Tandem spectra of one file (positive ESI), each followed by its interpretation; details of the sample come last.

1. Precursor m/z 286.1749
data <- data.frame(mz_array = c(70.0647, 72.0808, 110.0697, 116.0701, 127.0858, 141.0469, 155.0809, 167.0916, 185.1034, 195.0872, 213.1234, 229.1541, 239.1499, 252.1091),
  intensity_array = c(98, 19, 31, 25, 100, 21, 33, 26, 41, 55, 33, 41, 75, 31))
C13H24N3O4+; most likely C13H23N3O4 as [M+H]+. No structure assigned. This scan alone may not settle the call. RT 71 s.
Fragment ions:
  70.0647 C4H8N+
  72.0808 C4H10N+
  110.0697 C5H8N3+
  116.0701 C5H10NO2+
  127.0858 C6H11N2O+
  155.0809 C7H11N2O2+
  213.1234 C10H17N2O3+
  229.1541 C11H21N2O3+

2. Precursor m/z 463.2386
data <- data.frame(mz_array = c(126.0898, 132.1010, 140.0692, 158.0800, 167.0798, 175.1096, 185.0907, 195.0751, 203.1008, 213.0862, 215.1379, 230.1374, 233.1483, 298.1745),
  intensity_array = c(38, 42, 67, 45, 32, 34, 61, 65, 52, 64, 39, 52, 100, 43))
No confident formula. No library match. RT 72 s.

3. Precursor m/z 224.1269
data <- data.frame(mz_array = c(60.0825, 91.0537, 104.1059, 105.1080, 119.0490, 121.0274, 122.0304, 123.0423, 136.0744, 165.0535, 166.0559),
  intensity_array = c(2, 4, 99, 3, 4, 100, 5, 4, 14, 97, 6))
C12H18NO3+; most likely C12H18NO3 as [M]+. No structure assigned. RT 73 s.
Fragment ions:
  104.1059 C5H14NO+
  121.0274 C7H5O2+
  136.0744 C8H10NO+
  165.0535 C9H9O3+
Ranked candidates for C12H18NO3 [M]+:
  4-Hydroxybenzoylcholine, C[N+](C)(C)CCOC(=O)c1ccc(O)cc1, p=0.13
  not listed, p=0.87

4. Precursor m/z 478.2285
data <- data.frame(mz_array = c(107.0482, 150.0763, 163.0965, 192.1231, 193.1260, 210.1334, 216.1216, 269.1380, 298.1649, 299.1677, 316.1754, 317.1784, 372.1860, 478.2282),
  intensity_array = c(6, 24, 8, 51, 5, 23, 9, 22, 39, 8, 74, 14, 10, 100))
Precursor loses C6H10O5 to 316.1754, C6H12O6 to 298.1649. No confident formula. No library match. RT 75 s.

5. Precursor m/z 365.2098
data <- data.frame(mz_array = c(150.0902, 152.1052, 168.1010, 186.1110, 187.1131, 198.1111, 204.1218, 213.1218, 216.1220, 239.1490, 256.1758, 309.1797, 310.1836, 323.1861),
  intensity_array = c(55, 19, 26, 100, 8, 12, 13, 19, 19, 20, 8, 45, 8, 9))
No confident formula. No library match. RT 76 s.

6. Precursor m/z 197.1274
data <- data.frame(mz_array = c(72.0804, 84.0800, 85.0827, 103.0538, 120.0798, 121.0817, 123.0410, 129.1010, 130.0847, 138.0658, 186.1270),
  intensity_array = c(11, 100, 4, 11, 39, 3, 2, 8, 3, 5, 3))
Tentatively Methyl l-phenylalaninate, COC(=O)C(N)Cc1ccccc1 or a related isomer (C10H13NO2, [M+NH4]+). RT 76 s.
Fragment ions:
  72.0804 C4H10N+
  84.0800 C5H10N+
  103.0538 C8H7+
  120.0798 C8H10N+
  129.1010 C6H13N2O+
Ranked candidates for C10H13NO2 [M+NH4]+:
  Methyl l-phenylalaninate, COC(=O)C(N)Cc1ccccc1, p=0.40
  N-(2-hydroxy-2-phenylethyl)acetamide, CC(=O)NCC(O)c1ccccc1, p=0.04
  not listed, p=0.56

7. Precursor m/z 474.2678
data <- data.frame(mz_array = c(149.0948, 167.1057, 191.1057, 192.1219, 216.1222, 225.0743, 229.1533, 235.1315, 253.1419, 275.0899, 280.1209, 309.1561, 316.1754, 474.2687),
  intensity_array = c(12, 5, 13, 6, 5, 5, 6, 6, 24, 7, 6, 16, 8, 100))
No confident formula. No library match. RT 77 s.

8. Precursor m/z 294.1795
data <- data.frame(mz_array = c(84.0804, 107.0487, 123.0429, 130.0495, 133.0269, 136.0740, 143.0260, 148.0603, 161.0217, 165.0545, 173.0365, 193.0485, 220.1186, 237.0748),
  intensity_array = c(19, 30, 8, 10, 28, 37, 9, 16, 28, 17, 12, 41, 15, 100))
Fragments with one fitting formula: 130.0495 C5H8NO3+, 84.0804 C5H10N+. Possible markers: 84.0804 (lysine or pipecolate immonium). No confident formula. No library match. RT 77 s.

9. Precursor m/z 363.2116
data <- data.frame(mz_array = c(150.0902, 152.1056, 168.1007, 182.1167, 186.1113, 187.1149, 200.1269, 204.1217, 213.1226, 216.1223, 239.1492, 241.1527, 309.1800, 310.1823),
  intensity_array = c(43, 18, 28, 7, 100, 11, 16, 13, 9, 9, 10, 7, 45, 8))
C16H31N2O7+; most likely C16H30N2O7 as [M+H]+. No structure assigned. RT 80 s.
Fragment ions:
  150.0902 C9H12NO+
  152.1056 C9H14NO+
  168.1007 C9H14NO2+
  182.1167 C10H16NO2+
  186.1113 C9H16NO3+
  200.1269 C10H18NO3+
  204.1217 C9H18NO4+
  213.1226 C10H17N2O3+
  216.1223 C10H18NO4+
  241.1527 C12H21N2O3+
  309.1800 C16H25N2O4+

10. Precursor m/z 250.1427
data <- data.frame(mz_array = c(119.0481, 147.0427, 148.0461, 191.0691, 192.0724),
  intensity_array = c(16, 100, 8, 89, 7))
[M]+ of C14H20NO3; probably 4-Coumaroylcholine, C[N+](C)(C)CCOC(=O)C=Cc1ccc(O)cc1 or a near isomer. Likely class: Cinnamic acids and derivatives. RT 83 s.
Fragment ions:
  119.0481 C8H7O+
  147.0427 C9H7O2+
  191.0691 C11H11O3+
Ranked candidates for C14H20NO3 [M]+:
  4-Coumaroylcholine, C[N+](C)(C)CCOC(=O)C=Cc1ccc(O)cc1, p=0.31
  not listed, p=0.69

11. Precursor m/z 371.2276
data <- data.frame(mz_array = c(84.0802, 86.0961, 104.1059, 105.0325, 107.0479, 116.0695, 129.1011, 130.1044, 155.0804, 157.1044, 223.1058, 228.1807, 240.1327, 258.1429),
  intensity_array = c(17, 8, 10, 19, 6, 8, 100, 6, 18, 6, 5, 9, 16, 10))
Ion formula probably C17H31N4O5+. RT 85 s.
Fragment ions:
  84.0802 C5H10N+
  86.0961 C5H12N+
  104.1059 C5H14NO+
  105.0325 C7H5O+
  107.0479 C7H7O+
  116.0695 C5H10NO2+
  129.1011 C6H13N2O+
  155.0804 C7H11N2O2+
  223.1058 C11H15N2O3+
  240.1327 C11H18N3O3+
  258.1429 C11H20N3O4+

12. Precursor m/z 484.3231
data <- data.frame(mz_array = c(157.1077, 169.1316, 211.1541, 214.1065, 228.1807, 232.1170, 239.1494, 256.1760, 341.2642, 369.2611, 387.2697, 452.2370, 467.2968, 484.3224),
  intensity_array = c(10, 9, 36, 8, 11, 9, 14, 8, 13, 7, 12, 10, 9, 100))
Precursor loses NH3 to 467.2968. No confident formula. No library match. RT 89 s.

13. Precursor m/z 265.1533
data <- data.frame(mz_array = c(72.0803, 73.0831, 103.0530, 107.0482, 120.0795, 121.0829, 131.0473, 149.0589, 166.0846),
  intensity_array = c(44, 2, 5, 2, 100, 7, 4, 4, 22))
C14H21N2O3+; most likely C14H20N2O3 as [M+H]+. No structure assigned. Likely class: Carboxylic acids and derivatives. RT 89 s.
Fragment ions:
  72.0803 C4H10N+
  103.0530 C8H7+
  120.0795 C8H10N+
  166.0846 C9H12NO2+
Ranked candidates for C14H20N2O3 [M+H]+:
  Valylphenylalanine, CC(C)C(N)C(=O)NC(Cc1ccccc1)C(=O)O, p=0.10
  not listed, p=0.90

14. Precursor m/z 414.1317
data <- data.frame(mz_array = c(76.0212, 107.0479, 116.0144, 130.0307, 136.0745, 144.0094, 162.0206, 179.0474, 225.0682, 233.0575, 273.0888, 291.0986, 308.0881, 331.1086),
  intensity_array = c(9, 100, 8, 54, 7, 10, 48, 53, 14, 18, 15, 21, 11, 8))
Tentative formulas, best first: C17H24N3O7S+ (score 0.23, explains 97%). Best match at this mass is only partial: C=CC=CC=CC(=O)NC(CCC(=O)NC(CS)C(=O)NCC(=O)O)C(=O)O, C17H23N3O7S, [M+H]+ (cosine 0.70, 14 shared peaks). RT 93 s.

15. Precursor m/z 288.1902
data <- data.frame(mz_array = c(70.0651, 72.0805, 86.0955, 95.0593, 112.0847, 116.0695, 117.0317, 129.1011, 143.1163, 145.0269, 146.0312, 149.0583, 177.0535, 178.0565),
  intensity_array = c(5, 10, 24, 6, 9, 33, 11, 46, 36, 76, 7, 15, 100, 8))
Fragments with one fitting formula: 116.0695 C5H10NO2+, 95.0593 C5H7N2+, 86.0955 C5H12N+, 72.0805 C4H10N+, 70.0651 C4H8N+. Possible markers: 86.0955 (leucine or isoleucine immonium). No confident formula. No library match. RT 93 s.

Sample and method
Source given for the study: food metagenome
Mass spectrometer: maXis
Extract: ethanol
Material: food and beverage
Method: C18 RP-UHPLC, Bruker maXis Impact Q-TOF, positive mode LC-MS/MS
Dataset: Global Foodomics dataset 3500
Tags: food
Accession: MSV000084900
